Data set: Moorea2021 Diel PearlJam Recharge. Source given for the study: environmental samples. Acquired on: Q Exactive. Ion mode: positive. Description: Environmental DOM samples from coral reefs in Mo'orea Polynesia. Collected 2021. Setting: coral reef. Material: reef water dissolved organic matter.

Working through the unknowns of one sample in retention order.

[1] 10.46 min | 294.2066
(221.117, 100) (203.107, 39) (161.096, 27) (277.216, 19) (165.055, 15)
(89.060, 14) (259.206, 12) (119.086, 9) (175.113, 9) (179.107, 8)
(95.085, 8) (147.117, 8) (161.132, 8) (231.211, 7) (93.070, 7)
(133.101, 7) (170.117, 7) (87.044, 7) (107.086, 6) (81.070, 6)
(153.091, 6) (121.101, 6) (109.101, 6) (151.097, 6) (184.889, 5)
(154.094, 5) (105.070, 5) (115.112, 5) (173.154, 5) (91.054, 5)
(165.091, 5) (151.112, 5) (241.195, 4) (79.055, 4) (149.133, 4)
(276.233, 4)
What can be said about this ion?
Ion formula probably C17H28NO3+. This ion alone may not settle the call.
Peaks: 79.055 C6H7+; 81.070 C6H9+; 87.044 C4H7O2+; 91.054 C7H7+; 93.070 C7H9+; 95.085 C7H11+; 105.070 C8H9+; 107.086 C8H11+; 109.101 C8H13+; 115.112 C7H15O+; 119.086 C9H11+; 121.101 C9H13+; 133.101 C10H13+; 147.117 C11H15+; 151.112 C10H15O+; 153.091 C9H13O2+; 161.096 C11H13O+; 161.132 C12H17+; 165.055 C9H9O3+; 165.091 C10H13O2+; 170.117 C9H16NO2+; 173.154 C10H21O2+; 175.113 C12H15O+; 179.107 C11H15O2+; 221.117 C13H17O3+

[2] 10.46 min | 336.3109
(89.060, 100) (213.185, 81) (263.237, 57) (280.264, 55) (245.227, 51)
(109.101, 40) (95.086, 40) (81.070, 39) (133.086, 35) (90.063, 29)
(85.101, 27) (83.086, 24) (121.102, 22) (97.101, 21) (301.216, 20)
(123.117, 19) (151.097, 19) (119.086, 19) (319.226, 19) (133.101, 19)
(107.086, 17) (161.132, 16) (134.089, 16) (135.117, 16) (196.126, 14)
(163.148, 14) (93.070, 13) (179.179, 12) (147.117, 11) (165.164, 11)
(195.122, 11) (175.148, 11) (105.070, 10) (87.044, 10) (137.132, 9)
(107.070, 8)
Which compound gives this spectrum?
C18H42NO4+; most likely C18H38O4 as [M+NH4]+. No structure assigned.
Peaks: 81.070 C6H9+; 83.086 C6H11+; 85.101 C6H13+; 87.044 C4H7O2+; 93.070 C7H9+; 95.086 C7H11+; 97.101 C7H13+; 105.070 C8H9+; 107.070 C4H11O3+; 107.086 C8H11+; 109.101 C8H13+; 119.086 C9H11+; 121.102 C9H13+; 123.117 C9H15+; 133.101 C10H13+; 135.117 C10H15+; 137.132 C10H17+; 147.117 C11H15+; 151.097 C6H15O4+; 161.132 C12H17+; 163.148 C12H19+; 165.164 C12H21+; 175.148 C13H19+; 179.179 C13H23+

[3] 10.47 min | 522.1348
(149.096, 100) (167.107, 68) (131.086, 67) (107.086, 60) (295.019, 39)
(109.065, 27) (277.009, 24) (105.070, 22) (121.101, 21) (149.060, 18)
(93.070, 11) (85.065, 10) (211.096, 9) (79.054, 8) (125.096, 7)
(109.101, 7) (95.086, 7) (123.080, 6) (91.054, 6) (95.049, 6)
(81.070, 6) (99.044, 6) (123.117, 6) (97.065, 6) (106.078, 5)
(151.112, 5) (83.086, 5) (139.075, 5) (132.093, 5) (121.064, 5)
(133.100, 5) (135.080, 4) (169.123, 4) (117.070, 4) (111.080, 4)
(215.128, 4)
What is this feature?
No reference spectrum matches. Formula: undetermined. By mass alone: 151.112 C10H15O+, 149.096 C10H13O+, 131.086 C10H11+, 125.096 C8H13O+, 123.117 C9H15+, 123.080 C8H11O+, 121.101 C9H13+, 109.101 C8H13+, 109.065 C7H9O+, 107.086 C8H11+, 105.070 C8H9+, 99.044 C5H7O2+, 97.065 C6H9O+, 95.086 C7H11+, 95.049 C6H7O+, 93.070 C7H9+, 91.054 C7H7+, 85.065 C5H9O+, 83.086 C6H11+, 81.070 C6H9+, 79.054 C6H7+.

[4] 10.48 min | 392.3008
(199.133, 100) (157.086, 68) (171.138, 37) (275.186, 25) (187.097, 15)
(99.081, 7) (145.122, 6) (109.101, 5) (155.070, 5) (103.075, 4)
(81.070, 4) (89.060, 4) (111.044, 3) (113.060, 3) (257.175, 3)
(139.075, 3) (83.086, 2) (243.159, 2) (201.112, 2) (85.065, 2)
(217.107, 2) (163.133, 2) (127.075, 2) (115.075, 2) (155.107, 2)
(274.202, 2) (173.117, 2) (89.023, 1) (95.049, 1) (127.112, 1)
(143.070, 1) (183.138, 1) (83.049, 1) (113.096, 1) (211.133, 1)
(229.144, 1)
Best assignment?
C20H42NO6+; most likely C20H38O6 as [M+NH4]+. No structure assigned.
Peaks: 81.070 C6H9+; 99.081 C6H11O+; 103.075 C5H11O2+; 109.101 C8H13+; 145.122 C8H17O2+; 155.070 C8H11O3+; 157.086 C8H13O3+; 171.138 C10H19O2+; 187.097 C9H15O4+; 199.133 C11H19O3+; 275.186 C14H27O5+

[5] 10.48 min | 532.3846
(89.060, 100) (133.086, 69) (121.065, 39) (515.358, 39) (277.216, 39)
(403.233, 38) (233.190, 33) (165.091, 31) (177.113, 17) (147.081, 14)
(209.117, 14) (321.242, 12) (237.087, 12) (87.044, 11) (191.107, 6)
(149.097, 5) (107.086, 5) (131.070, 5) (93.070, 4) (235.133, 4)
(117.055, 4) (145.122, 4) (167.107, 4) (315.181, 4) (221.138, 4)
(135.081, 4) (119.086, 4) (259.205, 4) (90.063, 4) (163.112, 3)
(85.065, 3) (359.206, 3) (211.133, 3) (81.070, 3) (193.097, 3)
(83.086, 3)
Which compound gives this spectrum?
[M+NH4]+ of C28H50O8, probably CC(C)(C)CC(C)(C)c1ccc(OCCOCCOCCOCCOCCOCCOCCO)cc1. Class: Benzene and substituted derivatives.
Possible structures for C28H50O8 [M+NH4]+ (probability): CC(C)(C)CC(C)(C)c1ccc(OCCOCCOCCOCCOCCOCCOCCO)cc1 77%; not listed 23%
Peaks: 87.044 C4H7O2+; 93.070 C7H9+; 107.086 C8H11+; 117.055 C5H9O3+; 121.065 C8H9O+; 131.070 C6H11O3+; 145.122 C8H17O2+; 147.081 C10H11O+; 149.097 C10H13O+; 165.091 C10H13O2+; 167.107 C10H15O2+; 191.107 C12H15O2+; 209.117 C12H17O3+; 233.190 C16H25O+ (piece *CCOc1ccc(C(C)(C)CC(C)(C)C)cc1); 235.133 C14H19O3+; 277.216 C18H29O2+ (piece *CCOCCOc1ccc(C(C)(C)CC(C)(C)C)cc1); 403.233 C20H35O8+ (piece *c1ccc(OCCOCCOCCOCCOCCOCCOCCO)cc1); 515.358 C28H51O8+

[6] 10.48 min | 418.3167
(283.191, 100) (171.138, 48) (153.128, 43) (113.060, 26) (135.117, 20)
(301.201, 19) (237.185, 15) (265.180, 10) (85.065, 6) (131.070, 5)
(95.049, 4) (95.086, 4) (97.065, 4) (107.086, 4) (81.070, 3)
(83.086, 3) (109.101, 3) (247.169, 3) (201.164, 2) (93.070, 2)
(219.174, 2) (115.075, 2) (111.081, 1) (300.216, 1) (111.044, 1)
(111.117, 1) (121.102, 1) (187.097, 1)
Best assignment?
Ion formula probably C22H44NO6+.
Peaks: 85.065 C5H9O+; 95.049 C6H7O+; 113.060 C6H9O2+; 131.070 C6H11O3+; 135.117 C10H15+; 153.128 C10H17O+; 171.138 C10H19O2+; 301.201 C16H29O5+

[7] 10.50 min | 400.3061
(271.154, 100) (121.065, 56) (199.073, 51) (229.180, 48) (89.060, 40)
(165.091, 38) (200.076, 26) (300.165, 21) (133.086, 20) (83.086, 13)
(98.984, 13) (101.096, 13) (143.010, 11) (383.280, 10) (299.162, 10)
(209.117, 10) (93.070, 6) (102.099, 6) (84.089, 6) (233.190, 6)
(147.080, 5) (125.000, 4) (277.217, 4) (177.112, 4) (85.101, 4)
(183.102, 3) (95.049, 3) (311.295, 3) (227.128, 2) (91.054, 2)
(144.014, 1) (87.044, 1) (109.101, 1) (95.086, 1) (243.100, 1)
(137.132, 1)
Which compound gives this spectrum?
Tentatively Triton X-45(n=4), CC(C)(C)CC(C)(C)c1ccc(OCCOCCOCCOCCO)cc1 or a related isomer (C22H38O5, [M+NH4]+).
Possible structures for C22H38O5 [M+NH4]+ (probability): Triton X-45(n=4), CC(C)(C)CC(C)(C)c1ccc(OCCOCCOCCOCCO)cc1 35%; not listed 65%
Peaks: 83.086 C6H11+; 93.070 C7H9+; 101.096 C6H13O+; 121.065 C8H9O+; 147.080 C10H11O+; 165.091 C10H13O2+; 209.117 C12H17O3+; 229.180 C13H25O3+; 271.154 C14H23O5+; 383.280 C22H39O5+

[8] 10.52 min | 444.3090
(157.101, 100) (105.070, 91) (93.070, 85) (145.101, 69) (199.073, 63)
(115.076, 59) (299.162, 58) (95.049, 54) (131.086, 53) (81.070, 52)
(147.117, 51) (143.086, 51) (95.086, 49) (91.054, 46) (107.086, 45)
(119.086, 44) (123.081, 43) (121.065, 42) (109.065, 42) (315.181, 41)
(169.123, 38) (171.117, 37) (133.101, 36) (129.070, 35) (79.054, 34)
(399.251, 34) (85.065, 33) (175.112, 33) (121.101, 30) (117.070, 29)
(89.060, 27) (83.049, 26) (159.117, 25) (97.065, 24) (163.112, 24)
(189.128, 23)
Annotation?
Ion formula probably C20H47NO7P+. A better scan would help confirm this.
Peaks: 79.054 C6H7+; 81.070 C6H9+; 83.049 C5H7O+; 85.065 C5H9O+; 89.060 C4H9O2+; 91.054 C7H7+; 93.070 C7H9+; 95.049 C6H7O+; 95.086 C7H11+; 97.065 C6H9O+; 105.070 C8H9+; 107.086 C8H11+; 109.065 C7H9O+; 115.076 C6H11O2+; 117.070 C9H9+; 119.086 C9H11+; 121.065 C8H9O+; 121.101 C9H13+; 123.081 C8H11O+; 129.070 C10H9+; 131.086 C10H11+; 133.101 C10H13+; 143.086 C11H11+; 145.101 C11H13+; 147.117 C11H15+; 157.101 C12H13+; 159.117 C12H15+; 163.112 C11H15O+; 169.123 C10H17O2+; 171.117 C13H15+; 175.112 C12H15O+; 189.128 C13H17O+; 199.073 C6H16O5P+; 299.162 C12H28O6P+; 399.251 C18H40O7P+

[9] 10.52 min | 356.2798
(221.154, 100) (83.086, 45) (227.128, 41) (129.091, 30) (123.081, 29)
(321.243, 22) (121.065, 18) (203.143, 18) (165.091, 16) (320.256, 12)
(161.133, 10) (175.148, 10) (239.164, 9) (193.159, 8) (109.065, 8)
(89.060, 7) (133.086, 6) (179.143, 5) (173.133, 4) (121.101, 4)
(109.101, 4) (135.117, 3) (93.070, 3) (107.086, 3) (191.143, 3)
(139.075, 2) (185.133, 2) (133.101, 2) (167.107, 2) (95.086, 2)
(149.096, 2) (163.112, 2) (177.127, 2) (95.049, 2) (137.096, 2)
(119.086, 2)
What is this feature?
Ion formula C20H38NO4+; adduct and structure open. A better scan would help confirm this.
Peaks: 83.086 C6H11+; 109.065 C7H9O+; 121.065 C8H9O+; 121.101 C9H13+; 123.081 C8H11O+; 129.091 C7H13O2+; 161.133 C12H17+; 165.091 C10H13O2+; 173.133 C13H17+; 175.148 C13H19+; 179.143 C12H19O+; 193.159 C13H21O+; 227.128 C12H19O4+; 239.164 C14H23O3+; 321.243 C20H33O3+

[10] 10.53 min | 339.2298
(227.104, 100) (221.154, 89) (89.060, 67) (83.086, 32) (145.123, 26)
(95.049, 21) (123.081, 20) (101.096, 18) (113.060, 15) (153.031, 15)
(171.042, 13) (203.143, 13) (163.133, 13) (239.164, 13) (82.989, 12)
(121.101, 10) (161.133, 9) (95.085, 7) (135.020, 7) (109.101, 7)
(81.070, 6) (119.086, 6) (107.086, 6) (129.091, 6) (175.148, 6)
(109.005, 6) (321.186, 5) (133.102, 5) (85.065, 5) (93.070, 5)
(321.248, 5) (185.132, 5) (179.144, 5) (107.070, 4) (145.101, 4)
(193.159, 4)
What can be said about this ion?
Ion formula probably C16H36O5P+. A better scan would help confirm this.
Peaks: 81.070 C6H9+; 82.989 H4O3P+; 83.086 C6H11+; 85.065 C5H9O+; 89.060 C4H9O2+; 93.070 C7H9+; 95.049 C6H7O+; 95.085 C7H11+; 101.096 C6H13O+; 107.086 C8H11+; 109.005 C2H6O3P+; 109.101 C8H13+; 113.060 C6H9O2+; 119.086 C9H11+; 121.101 C9H13+; 123.081 C8H11O+; 129.091 C7H13O2+; 133.102 C10H13+; 135.020 C4H8O3P+; 145.101 C11H13+; 145.123 C8H17O2+; 153.031 C4H10O4P+; 161.133 C12H17+; 171.042 C4H12O5P+; 175.148 C13H19+; 179.144 C12H19O+; 185.132 C14H17+; 193.159 C13H21O+; 203.143 C14H19O+; 221.154 C14H21O2+; 227.104 C8H20O5P+

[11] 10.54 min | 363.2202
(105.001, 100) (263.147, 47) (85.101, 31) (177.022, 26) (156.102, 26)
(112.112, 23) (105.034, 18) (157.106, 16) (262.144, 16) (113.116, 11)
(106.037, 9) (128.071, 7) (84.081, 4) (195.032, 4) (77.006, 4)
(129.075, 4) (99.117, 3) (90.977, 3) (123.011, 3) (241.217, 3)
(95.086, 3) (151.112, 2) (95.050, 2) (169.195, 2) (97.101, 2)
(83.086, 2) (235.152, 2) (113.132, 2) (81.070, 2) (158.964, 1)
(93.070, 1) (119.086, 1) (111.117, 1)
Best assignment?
C18H35O5S+; most likely C18H34O5S as [M+H]+. No structure assigned. Class: Carboxylic acids and derivatives. A better scan would help confirm this.
Possible structures for C18H34O5S [M+H]+ (probability): CCCCCCCCCCCCOC(=O)CCS(=O)CCC(=O)O (in silico) 11%; not listed 89%
Peaks: 85.101 C6H13+; 105.001 C3H5O2S+; 105.034 C7H5O+; 177.022 C6H9O4S+; 263.147 C16H23OS+

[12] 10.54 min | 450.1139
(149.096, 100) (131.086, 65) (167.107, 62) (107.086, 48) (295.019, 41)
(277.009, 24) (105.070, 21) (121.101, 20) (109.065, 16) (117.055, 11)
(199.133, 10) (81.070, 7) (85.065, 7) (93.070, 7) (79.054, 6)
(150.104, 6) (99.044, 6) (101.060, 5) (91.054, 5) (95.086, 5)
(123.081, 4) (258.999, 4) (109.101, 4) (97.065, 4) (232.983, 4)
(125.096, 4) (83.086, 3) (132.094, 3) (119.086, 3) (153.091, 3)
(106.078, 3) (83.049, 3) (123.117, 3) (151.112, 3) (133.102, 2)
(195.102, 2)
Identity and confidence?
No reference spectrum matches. Ranked ion formulas (unconfirmed): C19H20N3O10+ (100% of fragment height); C15H26NNaO11P+ (100% of fragment height). By mass alone: 149.096 C10H13O+, 131.086 C10H11+, 121.101 C9H13+, 117.055 C5H9O3+, 109.065 C7H9O+, 107.086 C8H11+, 105.070 C8H9+, 101.060 C5H9O2+, 99.044 C5H7O2+, 93.070 C7H9+, 85.065 C5H9O+, 81.070 C6H9+, 79.054 C6H7+.

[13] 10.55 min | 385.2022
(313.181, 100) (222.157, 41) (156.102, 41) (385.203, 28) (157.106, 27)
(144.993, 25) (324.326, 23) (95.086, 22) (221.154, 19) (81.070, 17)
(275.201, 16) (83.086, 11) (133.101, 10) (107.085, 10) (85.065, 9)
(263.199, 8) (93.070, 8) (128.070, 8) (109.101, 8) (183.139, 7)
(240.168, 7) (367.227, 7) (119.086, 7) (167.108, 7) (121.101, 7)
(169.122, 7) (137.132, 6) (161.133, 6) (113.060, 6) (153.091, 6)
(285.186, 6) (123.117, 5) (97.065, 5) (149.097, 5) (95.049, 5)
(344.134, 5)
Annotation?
Ion formula probably C18H34NaO5S+. A better scan would help confirm this.
Peaks: 81.070 C6H9+; 83.086 C6H11+; 85.065 C5H9O+; 93.070 C7H9+; 95.049 C6H7O+; 95.086 C7H11+; 97.065 C6H9O+; 107.085 C8H11+; 109.101 C8H13+; 113.060 C6H9O2+; 119.086 C9H11+; 121.101 C9H13+; 123.117 C9H15+; 133.101 C10H13+; 137.132 C10H17+; 144.993 C3H6NaO3S+; 149.097 C10H13O+; 153.091 C9H13O2+; 161.133 C12H17+; 169.122 C10H17O2+; 183.139 C11H19O2+; 263.199 C15H28NaO2+; 275.201 C18H27O2+; 285.186 C14H30NaO2S+; 313.181 C15H30NaO3S+; 385.203 C18H34NaO5S+ (precursor)

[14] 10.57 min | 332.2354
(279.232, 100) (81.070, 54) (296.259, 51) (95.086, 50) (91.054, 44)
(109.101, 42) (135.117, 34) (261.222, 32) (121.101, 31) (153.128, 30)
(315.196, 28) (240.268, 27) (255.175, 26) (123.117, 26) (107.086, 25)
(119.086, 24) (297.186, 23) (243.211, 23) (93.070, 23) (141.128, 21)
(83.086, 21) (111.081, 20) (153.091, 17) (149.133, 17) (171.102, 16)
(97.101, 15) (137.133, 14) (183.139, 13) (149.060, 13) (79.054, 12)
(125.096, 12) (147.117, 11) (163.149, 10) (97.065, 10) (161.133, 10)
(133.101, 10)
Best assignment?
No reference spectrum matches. Formula: undetermined. Mass differences fit HCl to 296.259. By mass alone: 163.149 C12H19+, 161.133 C12H17+, 153.128 C10H17O+, 149.133 C11H17+, 147.117 C11H15+, 141.128 C9H17O+, 137.133 C10H17+, 135.117 C10H15+, 133.101 C10H13+, 125.096 C8H13O+, 123.117 C9H15+, 121.101 C9H13+, 119.086 C9H11+, 111.081 C7H11O+, 109.101 C8H13+, 107.086 C8H11+, 97.101 C7H13+, 97.065 C6H9O+, 95.086 C7H11+, 93.070 C7H9+, 91.054 C7H7+, 83.086 C6H11+, 81.070 C6H9+, 79.054 C6H7+. Often a marker: 91.054 (benzyl or tropylium); isomers are possible.

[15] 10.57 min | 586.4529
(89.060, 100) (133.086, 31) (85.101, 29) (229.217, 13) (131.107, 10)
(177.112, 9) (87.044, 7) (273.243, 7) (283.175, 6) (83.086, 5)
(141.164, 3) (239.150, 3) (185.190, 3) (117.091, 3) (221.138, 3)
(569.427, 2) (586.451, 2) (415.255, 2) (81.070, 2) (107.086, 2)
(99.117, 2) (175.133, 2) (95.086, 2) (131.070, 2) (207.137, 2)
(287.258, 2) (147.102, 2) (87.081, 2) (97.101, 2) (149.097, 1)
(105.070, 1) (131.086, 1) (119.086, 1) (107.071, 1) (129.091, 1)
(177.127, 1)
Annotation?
Tentatively CCCCCCCCCCCOCCOCCOCCOCCOCCOCCOCCOCCOCCO or a related isomer (C29H60O10, [M+NH4]+). Class: Organooxygen compounds.
Peaks: 83.086 C6H11+; 85.101 C6H13+; 87.044 C4H7O2+; 89.060 C4H9O2+; 131.107 C7H15O2+; 133.086 C6H13O3+; 177.112 C8H17O4+; 229.217 C14H29O2+; 273.243 C16H33O3+; 283.175 C12H27O7+; 586.451 C29H64NO10+ (precursor)
